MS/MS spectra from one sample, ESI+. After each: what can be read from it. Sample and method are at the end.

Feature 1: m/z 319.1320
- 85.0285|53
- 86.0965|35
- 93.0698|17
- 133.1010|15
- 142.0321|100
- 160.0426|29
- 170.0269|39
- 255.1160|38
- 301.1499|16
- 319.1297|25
Mass differences fit CH2O2 + H2O to 255.1160. Fragments with one fitting formula: 133.1010 C10H13+, 93.0698 C7H9+, 86.0965 C5H12N+, 85.0285 C4H5O2+. Possible markers: 86.0965 (leucine or isoleucine immonium). Tentative formulas, best first: C13H23N2O5S+ 0.82. Top candidate: [M+H]+ of C13H22N2O5S. Observed at 2.8 min.

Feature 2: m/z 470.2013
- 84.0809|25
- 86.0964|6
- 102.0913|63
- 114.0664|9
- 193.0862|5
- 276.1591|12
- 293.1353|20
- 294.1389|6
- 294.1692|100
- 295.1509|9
Mass differences fit C6H8O6 to 294.1692. Assigned ions: 294.1692 C16H24NO4+, 102.0913 C5H12NO+, 84.0809 C5H10N+. Tentative composition C22H32NO10+. Observed at 2.8 min.

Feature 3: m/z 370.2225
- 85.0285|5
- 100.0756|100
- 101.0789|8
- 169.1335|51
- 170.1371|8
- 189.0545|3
Tentative composition C19H32NO6+. Another ion of the same compound would help confirm this. Observed at 2.9 min.

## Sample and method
Source: Homo sapiens
MS platform: Q Exactive
Material: urine
Method: C18 RP-UHPLC, positive mode, Q Exactive
Dataset: IIN - Seed Urine Data
Repository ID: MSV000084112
